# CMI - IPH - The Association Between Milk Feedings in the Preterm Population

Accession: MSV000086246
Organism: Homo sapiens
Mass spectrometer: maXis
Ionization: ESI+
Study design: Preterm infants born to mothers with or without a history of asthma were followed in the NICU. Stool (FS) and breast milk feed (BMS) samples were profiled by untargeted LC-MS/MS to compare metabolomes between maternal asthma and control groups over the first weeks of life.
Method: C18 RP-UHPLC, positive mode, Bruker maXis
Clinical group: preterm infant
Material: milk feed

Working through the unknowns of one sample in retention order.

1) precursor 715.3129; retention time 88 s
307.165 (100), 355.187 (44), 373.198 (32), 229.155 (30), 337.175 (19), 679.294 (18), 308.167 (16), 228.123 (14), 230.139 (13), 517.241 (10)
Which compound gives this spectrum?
Mass differences fit 2 H2O to 679.294.

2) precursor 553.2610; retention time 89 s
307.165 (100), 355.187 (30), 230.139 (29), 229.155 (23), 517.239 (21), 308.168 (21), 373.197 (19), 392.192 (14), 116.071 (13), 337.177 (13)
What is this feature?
Best ion formula, uncertain: C23H41N2O13+. Estimated probability 0.52.
Annotated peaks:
m/z 116.071 C5H10NO2+
m/z 229.155 C11H21N2O3+
m/z 230.139 C11H20NO4+
m/z 355.187 C17H27N2O6+
m/z 373.197 C17H29N2O7+
m/z 392.192 C17H30NO9+
m/z 517.239 C23H37N2O11+

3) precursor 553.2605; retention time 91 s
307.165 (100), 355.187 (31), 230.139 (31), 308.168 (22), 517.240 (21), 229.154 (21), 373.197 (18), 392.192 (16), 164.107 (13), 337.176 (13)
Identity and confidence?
Best ion formula, uncertain: C23H41N2O13+. Estimated probability 0.52.
Annotated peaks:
m/z 164.107 C10H14NO+
m/z 229.154 C11H21N2O3+
m/z 230.139 C11H20NO4+
m/z 355.187 C17H27N2O6+
m/z 373.197 C17H29N2O7+
m/z 392.192 C17H30NO9+
m/z 517.240 C23H37N2O11+

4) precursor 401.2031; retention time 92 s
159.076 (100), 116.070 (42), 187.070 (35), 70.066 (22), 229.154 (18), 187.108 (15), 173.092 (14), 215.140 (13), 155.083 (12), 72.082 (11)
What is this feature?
Ion C17H29N4O7+, likely [M+H]+ of C17H28N4O7; structure open. Estimated probability 0.77.
Annotated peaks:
m/z 116.070 C5H10NO2+
m/z 159.076 C6H11N2O3+
m/z 173.092 C7H13N2O3+
m/z 187.108 C8H15N2O3+
m/z 215.140 C10H19N2O3+
m/z 229.154 C11H21N2O3+

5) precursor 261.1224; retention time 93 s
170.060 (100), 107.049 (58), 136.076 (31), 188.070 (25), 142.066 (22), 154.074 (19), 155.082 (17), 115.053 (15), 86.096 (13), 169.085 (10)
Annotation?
Likely cyclo(tyrosyl-prolyl), O=C1NC(Cc2ccc(O)cc2)C(=O)N2CCCC12 or a close isomer (C14H16N2O3, [M+H]+). Likely class: Carboxylic acids and derivatives. Estimated probability 0.76.
Annotated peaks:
m/z 86.096 C5H12N+
m/z 107.049 C7H7O+
m/z 115.053 C9H7+
m/z 136.076 C8H10NO+
m/z 142.066 C10H8N+
m/z 154.074 C7H10N2O2+•
m/z 155.082 C7H11N2O2+
m/z 169.085 C9H13O3+
m/z 170.060 C11H8NO+
m/z 188.070 C11H10NO2+
Candidates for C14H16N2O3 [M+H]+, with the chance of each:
cyclo(tyrosyl-prolyl), O=C1NC(Cc2ccc(O)cc2)C(=O)N2CCCC12: 76%
O=C1NC2CCCN(C2=O)C1Cc1ccc(O)cc1: 4%
none of these: 20%

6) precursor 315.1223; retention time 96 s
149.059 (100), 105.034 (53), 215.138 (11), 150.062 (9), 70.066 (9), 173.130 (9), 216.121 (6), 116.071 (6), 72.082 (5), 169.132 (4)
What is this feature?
Likely Diethylene glycol dibenzoate, O=C(OCCOCCOC(=O)c1ccccc1)c1ccccc1 (C18H18O5, [M+H]+). A better scan would help confirm this. Estimated probability 0.87.
Annotated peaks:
m/z 105.034 C7H5O+ benzoyl
m/z 149.059 C9H9O2+ (piece *CCOC(=O)c1ccccc1)
Candidates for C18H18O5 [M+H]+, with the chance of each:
Diethylene glycol dibenzoate, O=C(OCCOCCOC(=O)c1ccccc1)c1ccccc1: 87%
none of these: 13%

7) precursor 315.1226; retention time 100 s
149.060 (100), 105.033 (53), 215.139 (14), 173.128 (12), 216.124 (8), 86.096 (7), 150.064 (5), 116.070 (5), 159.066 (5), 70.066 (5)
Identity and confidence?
Likely Diethylene glycol dibenzoate, O=C(OCCOCCOC(=O)c1ccccc1)c1ccccc1 (C18H18O5, [M+H]+). A better scan would help confirm this. Estimated probability 0.87.
Annotated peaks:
m/z 105.033 C7H5O+ benzoyl
m/z 149.060 C9H9O2+ (piece *CCOC(=O)c1ccccc1)
m/z 159.066 C7H11O4+
Candidates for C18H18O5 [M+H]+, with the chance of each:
Diethylene glycol dibenzoate, O=C(OCCOCCOC(=O)c1ccccc1)c1ccccc1: 87%
none of these: 13%

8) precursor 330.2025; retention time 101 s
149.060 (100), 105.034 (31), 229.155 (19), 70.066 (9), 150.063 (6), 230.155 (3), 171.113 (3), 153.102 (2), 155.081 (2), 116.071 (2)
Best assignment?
Best ion formula, uncertain: C15H28N3O5+. The call may need more than this one scan. Estimated probability 0.76.
Annotated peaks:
m/z 105.034 C7H5O+
m/z 149.060 C9H9O2+
m/z 229.155 C11H21N2O3+
Candidates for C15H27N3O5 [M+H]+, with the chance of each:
Ile-Pro-Thr, CCC(C)C(N)C(=O)N1CCCC1C(=O)NC(C(=O)O)C(C)O: 12%
Leu-Pro-Thr, CC(C)CC(N)C(=O)N1CCCC1C(=O)NC(C(=O)O)C(C)O: 3%
none of these: 85%

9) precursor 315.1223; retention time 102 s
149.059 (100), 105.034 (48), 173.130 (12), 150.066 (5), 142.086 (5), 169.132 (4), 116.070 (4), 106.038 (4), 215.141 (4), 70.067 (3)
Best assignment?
Likely Diethylene glycol dibenzoate, O=C(OCCOCCOC(=O)c1ccccc1)c1ccccc1 (C18H18O5, [M+H]+). A better scan would help confirm this. Estimated probability 0.87.
Annotated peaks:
m/z 105.034 C7H5O+ benzoyl
m/z 149.059 C9H9O2+ (piece *CCOC(=O)c1ccccc1)
Candidates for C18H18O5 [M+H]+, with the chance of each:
Diethylene glycol dibenzoate, O=C(OCCOCCOC(=O)c1ccccc1)c1ccccc1: 87%
none of these: 13%

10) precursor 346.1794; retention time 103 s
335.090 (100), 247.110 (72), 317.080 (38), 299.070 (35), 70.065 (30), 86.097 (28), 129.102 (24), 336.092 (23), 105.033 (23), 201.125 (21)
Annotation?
By mass alone: 129.102 C6H13N2O+, 86.097 C5H12N+, 70.065 C4H8N+.

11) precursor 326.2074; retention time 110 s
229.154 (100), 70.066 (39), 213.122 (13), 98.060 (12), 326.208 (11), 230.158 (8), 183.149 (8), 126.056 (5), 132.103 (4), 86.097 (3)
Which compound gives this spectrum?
Tentatively Pro-Pro-Ile, CCC(C)C(NC(=O)C1CCCN1C(=O)C1CCCN1)C(=O)O or a related isomer (C16H27N3O4, [M+H]+). Likely class: Polypeptides. A better scan would help confirm this. Estimated probability 0.51.
Annotated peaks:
m/z 70.066 C4H8N+
m/z 98.060 C5H8NO+
m/z 183.149 C10H19N2O+
m/z 213.122 C10H17N2O3+
m/z 229.154 C11H21N2O3+
m/z 326.208 C16H28N3O4+ precursor
Candidates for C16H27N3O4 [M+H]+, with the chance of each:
Pro-Pro-Ile, CCC(C)C(NC(=O)C1CCCN1C(=O)C1CCCN1)C(=O)O: 9%
Pro-Pro-Leu, CC(C)CC(NC(=O)C1CCCN1C(=O)C1CCCN1)C(=O)O: 7%
none of these: 84%

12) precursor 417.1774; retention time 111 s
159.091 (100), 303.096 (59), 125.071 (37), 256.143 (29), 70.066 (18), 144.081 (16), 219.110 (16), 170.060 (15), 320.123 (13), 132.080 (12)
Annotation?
Likely O=C(O)CC(NC(=O)C(Cc1c[nH]c2ccccc12)NC(=O)C1CCCN1)C(=O)O or a close isomer (C20H24N4O6, [M+H]+). Estimated probability 0.74.
Annotated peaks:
m/z 125.071 C6H9N2O+
m/z 132.080 C9H10N+
m/z 144.081 C10H10N+
m/z 159.091 C10H11N2+
m/z 170.060 C11H8NO+
m/z 219.110 C7H15N4O4+
m/z 256.143 C15H18N3O+
m/z 320.123 C15H18N3O5+
Candidates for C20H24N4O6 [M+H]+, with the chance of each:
O=C(O)CC(NC(=O)C(Cc1c[nH]c2ccccc12)NC(=O)C1CCCN1)C(=O)O: 74%
none of these: 26%

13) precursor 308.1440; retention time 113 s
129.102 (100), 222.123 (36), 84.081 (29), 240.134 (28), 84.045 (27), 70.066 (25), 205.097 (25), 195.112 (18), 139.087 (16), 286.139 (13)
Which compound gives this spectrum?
By mass alone: 139.087 C7H11N2O+, 129.102 C6H13N2O+, 84.081 C5H10N+.

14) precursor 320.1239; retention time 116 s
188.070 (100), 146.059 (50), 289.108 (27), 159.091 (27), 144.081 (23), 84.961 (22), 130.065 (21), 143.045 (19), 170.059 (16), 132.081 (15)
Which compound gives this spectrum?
Ion C15H18N3O5+, likely [M+H]+ of C15H17N3O5; structure open. Likely class: Carboxylic acids and derivatives. Estimated probability 0.99.
Annotated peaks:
m/z 130.065 C9H8N+
m/z 132.081 C9H10N+
m/z 143.045 C5H7N2O3+
m/z 144.081 C10H10N+
m/z 146.059 C9H8NO+
m/z 159.091 C10H11N2+
m/z 170.059 C11H8NO+
m/z 188.070 C11H10NO2+
Candidates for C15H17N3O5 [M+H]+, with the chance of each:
aspartyltryptophan, NC(CC(=O)O)C(=O)NC(Cc1c[nH]c2ccccc12)C(=O)O: 21%
none of these: 79%

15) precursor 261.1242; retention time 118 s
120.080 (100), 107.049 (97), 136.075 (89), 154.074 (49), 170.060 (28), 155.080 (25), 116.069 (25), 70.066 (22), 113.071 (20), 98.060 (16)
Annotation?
Likely cyclo(tyrosyl-prolyl), O=C1NC(Cc2ccc(O)cc2)C(=O)N2CCCC12 or a close isomer (C14H16N2O3, [M+H]+). Estimated probability 0.86.
Annotated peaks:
m/z 70.066 C4H8N+
m/z 98.060 C5H8NO+
m/z 107.049 C7H7O+
m/z 113.071 C5H9N2O+
m/z 120.080 C8H10N+
m/z 136.075 C8H10NO+
m/z 154.074 C7H10N2O2+•
m/z 170.060 C11H8NO+
Candidates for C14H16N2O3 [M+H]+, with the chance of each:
cyclo(tyrosyl-prolyl), O=C1NC(Cc2ccc(O)cc2)C(=O)N2CCCC12: 86%
O=C1NC2CCCN(C2=O)C1Cc1ccc(O)cc1: 5%
none of these: 9%
